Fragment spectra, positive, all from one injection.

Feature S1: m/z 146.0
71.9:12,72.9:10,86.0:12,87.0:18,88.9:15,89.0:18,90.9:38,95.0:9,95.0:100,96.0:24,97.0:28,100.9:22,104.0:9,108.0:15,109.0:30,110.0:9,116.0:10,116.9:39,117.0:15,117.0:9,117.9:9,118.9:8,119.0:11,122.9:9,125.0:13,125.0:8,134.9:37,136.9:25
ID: Reads as inorganic or metal-containing ion. This scan alone may not settle the call. tR 34 s.

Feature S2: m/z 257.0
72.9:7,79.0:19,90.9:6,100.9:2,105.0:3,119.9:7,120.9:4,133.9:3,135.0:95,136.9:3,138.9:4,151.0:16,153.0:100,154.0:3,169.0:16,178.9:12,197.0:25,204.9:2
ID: Reads as inorganic or metal-containing ion. tR 38 s.

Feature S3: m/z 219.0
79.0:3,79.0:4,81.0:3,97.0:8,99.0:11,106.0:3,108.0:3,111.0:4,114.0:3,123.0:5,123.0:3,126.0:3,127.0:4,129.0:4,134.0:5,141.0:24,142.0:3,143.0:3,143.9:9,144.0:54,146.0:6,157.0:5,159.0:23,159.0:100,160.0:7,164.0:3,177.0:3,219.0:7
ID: Reads as inorganic or metal-containing ion. This scan alone may not settle the call. tR 40 s.

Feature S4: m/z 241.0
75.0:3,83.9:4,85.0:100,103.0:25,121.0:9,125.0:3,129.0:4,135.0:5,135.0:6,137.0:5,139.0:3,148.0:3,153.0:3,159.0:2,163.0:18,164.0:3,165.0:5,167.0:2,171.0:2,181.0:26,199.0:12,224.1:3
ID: Reads as inorganic or metal-containing ion. tR 50 s.

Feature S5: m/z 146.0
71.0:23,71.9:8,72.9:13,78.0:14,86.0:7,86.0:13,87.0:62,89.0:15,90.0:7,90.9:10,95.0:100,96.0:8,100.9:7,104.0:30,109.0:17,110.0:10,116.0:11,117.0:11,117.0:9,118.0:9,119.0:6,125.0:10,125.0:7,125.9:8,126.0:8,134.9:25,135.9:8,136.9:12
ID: Reads as inorganic or metal-containing ion. This scan alone may not settle the call. tR 62 s.

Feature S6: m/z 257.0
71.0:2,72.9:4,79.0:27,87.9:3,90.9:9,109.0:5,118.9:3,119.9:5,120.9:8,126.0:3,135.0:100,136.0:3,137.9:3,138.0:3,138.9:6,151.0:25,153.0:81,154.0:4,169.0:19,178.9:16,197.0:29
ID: Reads as inorganic or metal-containing ion. tR 82 s.

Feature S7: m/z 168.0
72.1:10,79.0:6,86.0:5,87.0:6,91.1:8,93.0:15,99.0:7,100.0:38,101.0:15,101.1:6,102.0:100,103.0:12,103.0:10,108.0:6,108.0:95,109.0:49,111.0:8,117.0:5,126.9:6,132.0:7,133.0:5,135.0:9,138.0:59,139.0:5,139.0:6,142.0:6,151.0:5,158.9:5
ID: Reads as magnesium adduct ion (MgC5H8N2OS+). tR 88 s.

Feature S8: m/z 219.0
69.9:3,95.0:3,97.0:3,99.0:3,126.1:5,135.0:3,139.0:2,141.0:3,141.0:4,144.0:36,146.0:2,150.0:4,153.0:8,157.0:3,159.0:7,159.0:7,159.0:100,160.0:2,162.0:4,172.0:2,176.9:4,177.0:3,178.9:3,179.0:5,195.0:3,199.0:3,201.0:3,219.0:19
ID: Reads as inorganic or metal-containing ion. This scan alone may not settle the call. tR 90 s.

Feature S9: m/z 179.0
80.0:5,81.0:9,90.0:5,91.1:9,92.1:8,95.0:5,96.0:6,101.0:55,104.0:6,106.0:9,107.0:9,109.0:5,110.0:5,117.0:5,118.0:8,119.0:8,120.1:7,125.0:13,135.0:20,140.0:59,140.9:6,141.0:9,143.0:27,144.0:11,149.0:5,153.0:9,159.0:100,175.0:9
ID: Best ion formula, uncertain: C4H12NaO2S2+. This scan alone may not settle the call. tR 98 s.

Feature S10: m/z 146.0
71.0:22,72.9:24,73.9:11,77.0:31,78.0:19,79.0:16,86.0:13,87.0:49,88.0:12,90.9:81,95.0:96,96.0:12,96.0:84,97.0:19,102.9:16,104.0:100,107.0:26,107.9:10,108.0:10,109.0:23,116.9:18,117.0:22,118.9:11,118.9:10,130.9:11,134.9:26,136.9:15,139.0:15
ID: Reads as inorganic or metal-containing ion. This scan alone may not settle the call. tR 104 s.

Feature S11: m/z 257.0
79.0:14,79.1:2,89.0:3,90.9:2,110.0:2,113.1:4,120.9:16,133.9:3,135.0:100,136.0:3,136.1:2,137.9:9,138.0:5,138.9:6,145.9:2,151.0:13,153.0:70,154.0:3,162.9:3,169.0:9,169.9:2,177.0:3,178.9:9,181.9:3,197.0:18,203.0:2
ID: Reads as inorganic or metal-containing ion. tR 114 s.

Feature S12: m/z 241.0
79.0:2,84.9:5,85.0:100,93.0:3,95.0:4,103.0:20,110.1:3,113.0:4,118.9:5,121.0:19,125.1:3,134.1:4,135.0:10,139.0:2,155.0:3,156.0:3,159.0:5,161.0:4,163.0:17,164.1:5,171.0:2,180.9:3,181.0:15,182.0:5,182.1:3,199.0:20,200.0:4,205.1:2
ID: Reads as inorganic or metal-containing ion. tR 117 s.

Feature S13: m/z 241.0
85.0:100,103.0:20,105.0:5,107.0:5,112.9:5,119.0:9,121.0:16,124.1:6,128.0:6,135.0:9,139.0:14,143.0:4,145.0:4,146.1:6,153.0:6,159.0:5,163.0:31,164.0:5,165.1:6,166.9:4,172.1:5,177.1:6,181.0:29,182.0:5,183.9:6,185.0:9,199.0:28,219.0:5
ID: Reads as inorganic or metal-containing ion. tR 154 s.

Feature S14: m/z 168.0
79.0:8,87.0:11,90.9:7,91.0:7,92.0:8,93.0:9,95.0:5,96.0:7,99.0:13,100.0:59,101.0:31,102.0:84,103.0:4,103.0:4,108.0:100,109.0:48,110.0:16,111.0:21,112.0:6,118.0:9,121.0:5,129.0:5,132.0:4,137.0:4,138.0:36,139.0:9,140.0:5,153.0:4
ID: Reads as magnesium adduct ion (MgC5H8N2OS+). tR 154 s.

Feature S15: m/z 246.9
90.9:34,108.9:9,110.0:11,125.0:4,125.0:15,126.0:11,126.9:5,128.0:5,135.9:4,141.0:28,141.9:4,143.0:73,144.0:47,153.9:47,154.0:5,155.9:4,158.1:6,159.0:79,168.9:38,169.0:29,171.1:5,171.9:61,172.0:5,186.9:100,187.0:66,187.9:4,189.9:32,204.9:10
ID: Reads as inorganic or metal-containing ion. This scan alone may not settle the call. tR 155 s.

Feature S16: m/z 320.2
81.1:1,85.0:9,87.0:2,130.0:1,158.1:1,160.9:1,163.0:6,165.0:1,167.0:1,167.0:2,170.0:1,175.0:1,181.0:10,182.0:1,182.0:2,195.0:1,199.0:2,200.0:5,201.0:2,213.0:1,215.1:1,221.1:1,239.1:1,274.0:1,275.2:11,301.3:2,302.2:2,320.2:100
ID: Best ion formula, uncertain: C18H26NO4+. This scan alone may not settle the call. tR 166 s.

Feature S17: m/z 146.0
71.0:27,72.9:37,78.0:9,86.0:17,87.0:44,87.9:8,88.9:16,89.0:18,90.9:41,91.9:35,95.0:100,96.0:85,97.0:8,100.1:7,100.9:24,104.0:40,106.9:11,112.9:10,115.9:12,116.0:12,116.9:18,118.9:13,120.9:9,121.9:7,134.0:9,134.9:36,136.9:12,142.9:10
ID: Reads as inorganic or metal-containing ion. This scan alone may not settle the call. tR 168 s.

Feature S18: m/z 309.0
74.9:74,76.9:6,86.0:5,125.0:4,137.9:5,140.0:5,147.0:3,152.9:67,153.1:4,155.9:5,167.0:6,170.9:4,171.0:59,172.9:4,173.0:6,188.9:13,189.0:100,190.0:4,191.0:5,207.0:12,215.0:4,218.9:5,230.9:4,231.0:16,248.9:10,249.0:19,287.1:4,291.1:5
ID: Reads as inorganic or metal-containing ion. tR 174 s.

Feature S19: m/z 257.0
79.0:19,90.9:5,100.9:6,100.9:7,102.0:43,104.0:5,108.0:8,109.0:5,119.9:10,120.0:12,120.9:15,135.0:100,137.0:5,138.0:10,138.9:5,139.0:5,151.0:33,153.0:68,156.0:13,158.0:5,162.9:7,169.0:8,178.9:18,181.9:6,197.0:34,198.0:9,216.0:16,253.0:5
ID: Reads as inorganic or metal-containing ion. tR 177 s.

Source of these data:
MS platform: Maxis II HD Bruker q-TOF
Run type: standard
Study: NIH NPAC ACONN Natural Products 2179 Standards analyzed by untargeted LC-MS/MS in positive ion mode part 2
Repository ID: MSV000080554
